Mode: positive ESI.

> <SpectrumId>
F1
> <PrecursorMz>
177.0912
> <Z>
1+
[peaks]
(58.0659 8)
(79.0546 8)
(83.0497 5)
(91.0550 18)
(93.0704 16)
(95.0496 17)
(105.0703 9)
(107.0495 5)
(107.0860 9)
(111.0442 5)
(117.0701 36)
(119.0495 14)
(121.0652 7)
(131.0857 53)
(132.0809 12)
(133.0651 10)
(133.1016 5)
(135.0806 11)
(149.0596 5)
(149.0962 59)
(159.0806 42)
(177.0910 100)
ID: C11H13O2+; most likely C11H12O2 as [M+H]+. No structure assigned. Estimated probability 0.84. Observed at 2.6 min.
Ranked candidates for C11H12O2 [M+H]+: 6% tetracyclo[6.3.0.02,6.05,9]undecane-3,11-dione, O=C1CC2C3CC(=O)C4C3CC2C14 | 4% 2,3a,5,6,7,7a-hexahydro-1H-cyclopenta[a]pentalene-3,4-dione, O=C1CCC2=C1C1C(=O)CCC1C2 | 90% other
Peaks: 79.0546 C6H7+ (C5H6O2 lost) | 83.0497 C5H7O+ (C6H6O lost) | 91.0550 C7H7+ (C4H6O2 lost) | 93.0704 C7H9+ (C4H4O2 lost) | 95.0496 C6H7O+ (C5H6O lost) | 105.0703 C8H9+ (C3H4O2 lost) | 107.0495 C7H7O+ (C4H6O lost) | 107.0860 C8H11+ (C3H2O2 lost) | 111.0442 C6H7O2+ (C5H6 lost) | 117.0701 C9H9+ (C2H4O2 lost) | 119.0495 C8H7O+ (C3H6O lost) | 121.0652 C8H9O+ (C3H4O lost) | 131.0857 C10H11+ (CH2O2 lost) | 133.0651 C9H9O+ (C2H4O lost) | 133.1016 C10H13+ (CO2 lost) | 135.0806 C9H11O+ (C2H2O lost) | 149.0596 C9H9O2+ (C2H4 lost) | 149.0962 C10H13O+ (CO lost) | 159.0806 C11H11O+ (H2O lost) | 177.0910 C11H13O2+ (precursor)

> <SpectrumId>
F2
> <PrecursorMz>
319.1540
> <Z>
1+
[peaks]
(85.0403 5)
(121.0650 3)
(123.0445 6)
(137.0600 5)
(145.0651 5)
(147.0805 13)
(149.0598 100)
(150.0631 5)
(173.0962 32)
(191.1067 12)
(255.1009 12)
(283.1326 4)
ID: Ion formula probably C18H23O5+. Estimated probability 0.70. Observed at 2.6 min.
Peaks: 123.0445 C7H7O2+ (C11H16O3 lost) | 137.0600 C8H9O2+ (C10H14O3 lost) | 145.0651 C10H9O+ (C8H14O4 lost) | 147.0805 C10H11O+ (C8H12O4 lost) | 149.0598 C9H9O2+ (C9H14O3 lost) | 173.0962 C12H13O+ (C6H10O4 lost) | 191.1067 C12H15O2+ (C6H8O3 lost) | 283.1326 C18H19O3+ (2 H2O lost)

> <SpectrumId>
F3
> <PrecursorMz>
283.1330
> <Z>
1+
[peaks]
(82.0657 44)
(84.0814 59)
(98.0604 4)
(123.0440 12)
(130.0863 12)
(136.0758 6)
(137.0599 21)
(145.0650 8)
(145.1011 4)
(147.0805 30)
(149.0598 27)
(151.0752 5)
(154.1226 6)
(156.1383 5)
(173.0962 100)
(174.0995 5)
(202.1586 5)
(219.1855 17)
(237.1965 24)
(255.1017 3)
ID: Fragments with one fitting formula: 154.1226 C9H16NO+, 137.0599 C8H9O2+, 136.0758 C8H10NO+, 130.0863 C6H12NO2+, 123.0440 C7H7O2+, 84.0814 C5H10N+, 82.0657 C5H8N+. Commonly read as 84.0814 (lysine or pipecolate immonium), though other structures fit. No confident formula. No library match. Observed at 2.6 min.

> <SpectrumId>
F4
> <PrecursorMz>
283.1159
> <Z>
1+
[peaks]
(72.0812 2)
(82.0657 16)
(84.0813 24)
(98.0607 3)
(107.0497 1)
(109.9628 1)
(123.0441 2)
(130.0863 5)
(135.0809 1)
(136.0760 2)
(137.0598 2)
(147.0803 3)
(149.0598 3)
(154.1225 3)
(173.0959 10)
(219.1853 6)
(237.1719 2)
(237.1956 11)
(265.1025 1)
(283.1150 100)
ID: Fragments with one fitting formula: 173.0959 C12H13O+, 136.0760 C8H10NO+, 130.0863 C6H12NO2+, 123.0441 C7H7O2+, 107.0497 C7H7O+, 84.0813 C5H10N+, 82.0657 C5H8N+, 72.0812 C4H10N+. Commonly read as 84.0813 (lysine or pipecolate immonium), though other structures fit. No confident formula. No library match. Observed at 2.6 min.

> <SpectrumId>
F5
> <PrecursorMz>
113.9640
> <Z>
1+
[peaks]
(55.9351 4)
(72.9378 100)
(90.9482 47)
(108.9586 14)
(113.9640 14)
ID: Reads as iron adduct ion (FeC2H4NO+). Estimated probability 0.97. Observed at 2.6 min.

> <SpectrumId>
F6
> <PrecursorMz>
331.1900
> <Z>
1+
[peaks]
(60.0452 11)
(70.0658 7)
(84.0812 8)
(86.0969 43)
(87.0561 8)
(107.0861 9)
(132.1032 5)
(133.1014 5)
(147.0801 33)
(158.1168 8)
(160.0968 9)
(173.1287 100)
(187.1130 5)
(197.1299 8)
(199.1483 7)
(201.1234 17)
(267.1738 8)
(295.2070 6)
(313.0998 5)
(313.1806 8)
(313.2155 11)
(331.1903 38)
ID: Fragments with one fitting formula: 173.1287 C8H17N2O2+, 133.1014 C10H13+, 107.0861 C8H11+, 86.0969 C5H12N+, 84.0812 C5H10N+. Commonly read as 86.0969 (leucine or isoleucine immonium), though other structures fit. No confident formula. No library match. Observed at 2.6 min.

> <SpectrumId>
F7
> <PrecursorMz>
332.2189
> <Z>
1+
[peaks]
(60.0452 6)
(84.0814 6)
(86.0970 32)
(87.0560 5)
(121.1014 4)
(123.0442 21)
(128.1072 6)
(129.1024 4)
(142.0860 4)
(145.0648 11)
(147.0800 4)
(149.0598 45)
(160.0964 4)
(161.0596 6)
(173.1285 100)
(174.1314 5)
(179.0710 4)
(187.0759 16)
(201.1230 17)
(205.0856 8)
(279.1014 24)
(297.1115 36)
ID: Tentatively Ser-Ile-Ile, CCC(C)C(NC(=O)C(NC(=O)C(N)CO)C(C)CC)C(=O)O or a related isomer (C15H29N3O5, [M+H]+). Likely class: Carboxylic acids and derivatives. Estimated probability 0.51. Observed at 2.6 min.
Ranked candidates for C15H29N3O5 [M+H]+: 9% Ser-Ile-Ile, CCC(C)C(NC(=O)C(NC(=O)C(N)CO)C(C)CC)C(=O)O | 4% Ser-Leu-Leu, CC(C)CC(NC(=O)C(CC(C)C)NC(=O)C(N)CO)C(=O)O | 3% Ser-Ile-Leu, CCC(C)C(NC(=O)C(N)CO)C(=O)NC(CC(C)C)C(=O)O | 84% other
Peaks: 60.0452 C2H6NO+ | 84.0814 C5H10N+ | 86.0970 C5H12N+ | 87.0560 C3H7N2O+ | 123.0442 C7H7O2+ | 128.1072 C7H14NO+ | 129.1024 C6H13N2O+ | 145.0648 C10H9O+ (C5H21N3O4 lost) | 147.0800 C10H11O+ (C5H19N3O4 lost) | 149.0598 C9H9O2+ (C6H21N3O3 lost) | 160.0964 C7H14NO3+ (C8H16N2O2 lost) | 161.0596 C10H9O2+ (C5H21N3O3 lost) | 173.1285 C8H17N2O2+ (C7H13NO3 lost) | 179.0710 C10H11O3+ (C5H19N3O2 lost) | 201.1230 C9H17N2O3+ (C6H13NO2 lost)

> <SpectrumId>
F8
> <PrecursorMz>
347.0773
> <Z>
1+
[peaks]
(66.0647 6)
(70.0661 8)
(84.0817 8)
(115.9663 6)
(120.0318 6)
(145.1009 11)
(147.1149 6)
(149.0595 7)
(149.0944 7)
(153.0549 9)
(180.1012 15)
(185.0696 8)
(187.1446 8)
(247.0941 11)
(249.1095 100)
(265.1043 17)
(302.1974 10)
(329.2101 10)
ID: Ion formula probably C12H20NaO8S+. Estimated probability 0.56. Observed at 2.6 min.
Peaks: 145.1009 C11H13+ | 149.0595 C9H9O2+ (C3H11NaO6S lost) | 149.0944 C8H14NaO+ (C4H6O7S lost) | 153.0549 C8H9O3+ (C4H11NaO5S lost) | 249.1095 C12H18NaO4+ (H2O4S lost) | 265.1043 C12H18NaO5+ (H2O3S lost)

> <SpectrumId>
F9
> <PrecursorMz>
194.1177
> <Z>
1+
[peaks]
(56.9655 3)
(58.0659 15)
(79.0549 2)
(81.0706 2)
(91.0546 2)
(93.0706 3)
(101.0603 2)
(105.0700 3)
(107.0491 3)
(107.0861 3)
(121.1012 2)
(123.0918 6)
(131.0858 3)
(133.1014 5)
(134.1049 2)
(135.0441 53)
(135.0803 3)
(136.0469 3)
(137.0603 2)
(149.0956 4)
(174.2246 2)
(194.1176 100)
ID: Tentatively (4-carboxyphenyl)methyl-trimethylazanium, C[N+](C)(C)Cc1ccc(C(=O)O)cc1 (C11H16NO2, [M]+). Estimated probability 0.53. Observed at 2.6 min.
Ranked candidates for C11H16NO2 [M]+: 53% (4-carboxyphenyl)methyl-trimethylazanium, C[N+](C)(C)Cc1ccc(C(=O)O)cc1 | 6% (3-carboxyphenyl)methyl-trimethylazanium, C[N+](C)(C)Cc1cccc(C(=O)O)c1 | 41% other
Peaks: 58.0659 C3H8N+ (C8H8O2 lost) | 79.0549 C6H7+ (C5H9NO2 lost) | 81.0706 C6H9+ (C5H7NO2 lost) | 93.0706 C7H9+ (C4H7NO2 lost) | 105.0700 C8H9+ (C3H7NO2 lost) | 107.0491 C7H7O+ (C4H9NO lost) | 107.0861 C8H11+ (C3H5NO2 lost) | 131.0858 C10H11+ (CH5NO2 lost) | 133.1014 C10H13+ (CH3NO2 lost) | 135.0441 C8H7O2+ (C3H9N lost) | 135.0803 C9H11O+ (C2H5NO lost) | 137.0603 C8H9O2+ (C3H7N lost) | 149.0956 C10H13O+ (CH3NO lost) | 194.1176 C11H16NO2+ (precursor)

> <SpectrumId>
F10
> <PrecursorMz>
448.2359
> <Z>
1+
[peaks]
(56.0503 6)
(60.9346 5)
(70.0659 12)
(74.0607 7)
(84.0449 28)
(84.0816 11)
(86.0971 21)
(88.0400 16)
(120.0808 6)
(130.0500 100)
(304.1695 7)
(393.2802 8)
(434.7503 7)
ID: Fragments with one fitting formula: 130.0500 C5H8NO3+, 120.0808 C8H10N+, 84.0449 C4H6NO+. Commonly read as 84.0449 (glutamate or glutamine fragment), though other structures fit. Candidate ion formulas, none certain: C24H35ClN3O3+ 0.13; C21H38NO7S+ 0.09. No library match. Observed at 2.7 min.

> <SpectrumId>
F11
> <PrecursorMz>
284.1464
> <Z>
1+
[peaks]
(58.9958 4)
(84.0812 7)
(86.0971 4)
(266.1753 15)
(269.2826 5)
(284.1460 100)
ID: Ion formula probably C18H22NS+. Observed at 2.7 min.

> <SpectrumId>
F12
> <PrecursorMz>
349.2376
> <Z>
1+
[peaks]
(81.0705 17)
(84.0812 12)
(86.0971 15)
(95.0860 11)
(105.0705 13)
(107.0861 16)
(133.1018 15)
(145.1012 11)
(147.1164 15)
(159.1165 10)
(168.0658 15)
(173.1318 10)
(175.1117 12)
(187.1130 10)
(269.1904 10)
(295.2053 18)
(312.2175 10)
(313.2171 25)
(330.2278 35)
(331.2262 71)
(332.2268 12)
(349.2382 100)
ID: Neutral losses: 2 H2O to 313.2171. Fragments with one fitting formula: 145.1012 C11H13+, 133.1018 C10H13+, 107.0861 C8H11+, 105.0705 C8H9+, 95.0860 C7H11+, 84.0812 C5H10N+, 81.0705 C6H9+. Commonly read as 84.0812 (lysine or pipecolate immonium), though other structures fit. No confident formula. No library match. Observed at 2.7 min.

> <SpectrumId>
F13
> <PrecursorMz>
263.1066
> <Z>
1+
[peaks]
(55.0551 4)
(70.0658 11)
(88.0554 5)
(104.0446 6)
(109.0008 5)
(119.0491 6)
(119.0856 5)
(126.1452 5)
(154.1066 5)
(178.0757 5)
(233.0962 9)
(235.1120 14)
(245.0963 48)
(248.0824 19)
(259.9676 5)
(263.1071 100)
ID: Neutral losses: H2O to 245.0963, CO to 235.1120, CH2O to 233.0962. No confident formula. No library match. Observed at 2.7 min.

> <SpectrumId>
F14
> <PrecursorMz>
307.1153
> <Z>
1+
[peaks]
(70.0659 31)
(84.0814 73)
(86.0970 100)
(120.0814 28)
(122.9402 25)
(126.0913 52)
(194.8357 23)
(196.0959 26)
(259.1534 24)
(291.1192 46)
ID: Fragments with one fitting formula: 126.0913 C7H12NO+, 120.0814 C8H10N+, 86.0970 C5H12N+, 84.0814 C5H10N+. Commonly read as 120.0814 (phenylalanine immonium), 86.0970 (leucine or isoleucine immonium), 84.0814 (lysine or pipecolate immonium), though other structures fit. No confident formula. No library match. Observed at 2.7 min.

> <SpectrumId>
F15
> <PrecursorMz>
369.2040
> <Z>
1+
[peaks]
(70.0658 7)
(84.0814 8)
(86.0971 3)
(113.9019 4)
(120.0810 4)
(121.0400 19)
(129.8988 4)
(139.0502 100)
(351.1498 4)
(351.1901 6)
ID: Fragments with one fitting formula: 139.0502 C6H7N2O2+, 84.0814 C5H10N+. Candidate ion formulas, none certain: C19H25N6O2+ 0.23. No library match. Observed at 2.7 min.

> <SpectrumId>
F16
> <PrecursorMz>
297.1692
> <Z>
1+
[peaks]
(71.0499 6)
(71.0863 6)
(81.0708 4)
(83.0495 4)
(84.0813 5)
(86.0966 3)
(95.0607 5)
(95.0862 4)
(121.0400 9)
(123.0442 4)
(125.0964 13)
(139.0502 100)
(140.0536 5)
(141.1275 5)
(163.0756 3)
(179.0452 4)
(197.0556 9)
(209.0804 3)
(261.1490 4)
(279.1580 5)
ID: Ion formula probably C16H25O5+. The call may need more than this one scan. Some main peaks are unassigned, so the spectrum may be mixed. Observed at 2.7 min.

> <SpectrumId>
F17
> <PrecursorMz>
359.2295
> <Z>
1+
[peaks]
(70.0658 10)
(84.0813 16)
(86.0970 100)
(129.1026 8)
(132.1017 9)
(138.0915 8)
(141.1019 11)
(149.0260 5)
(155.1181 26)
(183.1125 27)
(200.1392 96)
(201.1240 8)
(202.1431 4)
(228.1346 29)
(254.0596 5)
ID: Tentatively Asn-Ile-Leu, CCC(C)C(NC(=O)C(N)CC(N)=O)C(=O)NC(CC(C)C)C(=O)O or a related isomer (C16H30N4O5, [M+H]+). Likely class: Polypeptides. Estimated probability 0.52. Observed at 2.7 min.
Peaks: 70.0658 C4H8N+ | 84.0813 C5H10N+ | 86.0970 C5H12N+ | 129.1026 C6H13N2O+ | 132.1017 C6H14NO2+ | 138.0915 C8H12NO+ | 141.1019 C7H13N2O+ | 155.1181 C8H15N2O+ | 183.1125 C9H15N2O2+ (C7H16N2O3 lost) | 200.1392 C9H18N3O2+ (C7H13NO3 lost) | 201.1240 C9H17N2O3+ (C7H14N2O2 lost) | 228.1346 C10H18N3O3+ (C6H13NO2 lost)

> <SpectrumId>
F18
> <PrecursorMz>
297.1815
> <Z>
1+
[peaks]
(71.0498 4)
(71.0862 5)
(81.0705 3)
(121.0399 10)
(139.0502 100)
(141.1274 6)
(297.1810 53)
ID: Fragments with one fitting formula: 141.1274 C9H17O+, 139.0502 C6H7N2O2+. Candidate ion formulas, none certain: C15H25N2O4+ 0.24. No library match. Observed at 2.7 min.

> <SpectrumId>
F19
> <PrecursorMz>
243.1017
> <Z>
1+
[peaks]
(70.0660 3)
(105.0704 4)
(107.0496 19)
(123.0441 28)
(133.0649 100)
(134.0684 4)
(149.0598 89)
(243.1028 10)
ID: Likely Equol, Oc1ccc(C2COc3cc(O)ccc3C2)cc1 (C15H14O3, [M+H]+). Likely class: Isoflavonoids. Estimated probability 0.80. Observed at 2.8 min.
Ranked candidates for C15H14O3 [M+H]+: 80% Equol, Oc1ccc(C2COc3cc(O)ccc3C2)cc1 | 4% 7,4'-Dihydroxyflavan, Oc1ccc(C2CCc3ccc(O)cc3O2)cc1 | 16% other
Peaks: 107.0496 C7H7O+ hydroxybenzyl | 123.0441 C7H7O2+ (C8H8O lost) | 133.0649 C9H9O+ (C6H6O2 lost) | 149.0598 C9H9O2+ from *C1COc2cc(O)ccc2C1 | 243.1028 C15H15O3+ (precursor)

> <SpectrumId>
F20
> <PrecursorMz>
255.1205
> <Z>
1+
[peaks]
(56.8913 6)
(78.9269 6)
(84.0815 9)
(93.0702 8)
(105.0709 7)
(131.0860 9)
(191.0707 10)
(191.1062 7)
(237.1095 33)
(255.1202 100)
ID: Neutral losses: H2O to 237.1095. Fragments with one fitting formula: 131.0860 C10H11+, 93.0702 C7H9+. No confident formula. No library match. Observed at 2.8 min.

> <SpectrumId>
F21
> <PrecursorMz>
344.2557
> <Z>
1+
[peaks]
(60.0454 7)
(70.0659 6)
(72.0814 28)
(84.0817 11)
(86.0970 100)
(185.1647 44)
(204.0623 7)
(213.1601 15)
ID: Tentatively Val-Leu-Ile, CCC(C)C(NC(=O)C(CC(C)C)NC(=O)C(N)C(C)C)C(=O)O or a related isomer (C17H33N3O4, [M+H]+). Likely class: Polypeptides. Estimated probability 0.51. Observed at 2.8 min.
Ranked candidates for C17H33N3O4 [M+H]+: 6% Val-Ile-Ile, CCC(C)C(NC(=O)C(NC(=O)C(N)C(C)C)C(C)CC)C(=O)O | 4% Val-Ile-Leu, CCC(C)C(NC(=O)C(N)C(C)C)C(=O)NC(CC(C)C)C(=O)O | 3% Val-Leu-Ile, CCC(C)C(NC(=O)C(CC(C)C)NC(=O)C(N)C(C)C)C(=O)O | 87% other
Peaks: 60.0454 C2H6NO+ | 70.0659 C4H8N+ | 72.0814 C4H10N+ | 84.0817 C5H10N+ | 86.0970 C5H12N+ | 185.1647 C10H21N2O+ (C7H13NO3 lost) | 213.1601 C11H21N2O2+ (C6H13NO2 lost)

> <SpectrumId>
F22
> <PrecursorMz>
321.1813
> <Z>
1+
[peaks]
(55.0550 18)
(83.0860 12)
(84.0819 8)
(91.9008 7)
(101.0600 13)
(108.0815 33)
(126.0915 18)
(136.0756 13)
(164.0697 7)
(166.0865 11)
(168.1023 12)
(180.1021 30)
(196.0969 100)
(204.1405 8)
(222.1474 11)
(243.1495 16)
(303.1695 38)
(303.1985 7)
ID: Ion formula probably C17H25N2O4+. Estimated probability 0.81. Observed at 2.8 min.
Peaks: 55.0550 C4H7+ | 83.0860 C6H11+ | 101.0600 C5H9O2+ | 108.0815 C7H10N+ | 126.0915 C7H12NO+ (C10H13NO3 lost) | 136.0756 C8H10NO+ (C9H15NO3 lost) | 166.0865 C9H12NO2+ (C8H13NO2 lost) | 168.1023 C9H14NO2+ (C8H11NO2 lost) | 180.1021 C10H14NO2+ (C7H11NO2 lost) | 196.0969 C10H14NO3+ (C7H11NO lost) | 243.1495 C15H19N2O+ (C2H6O3 lost)

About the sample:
Sample origin: Rattus norvegicus
MS platform: Q Exactive
Preparation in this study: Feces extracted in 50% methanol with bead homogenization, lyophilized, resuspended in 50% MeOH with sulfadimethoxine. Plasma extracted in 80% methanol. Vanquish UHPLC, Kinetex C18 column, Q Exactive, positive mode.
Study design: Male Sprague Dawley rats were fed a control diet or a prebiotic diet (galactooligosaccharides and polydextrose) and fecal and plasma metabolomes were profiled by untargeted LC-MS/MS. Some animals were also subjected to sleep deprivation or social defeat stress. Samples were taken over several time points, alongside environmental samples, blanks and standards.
Material: feces
Method: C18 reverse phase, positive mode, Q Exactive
Strain: Sprague Dawley
Extract: methanol-water methanol-water (1:1)
Time: time point 2
Treatment: prebiotic diet (GOS and polydextrose)
Latitude and longitude as deposited: 42.06 N, 87.67 W
Study: ONR Primary - Stool and Plasma
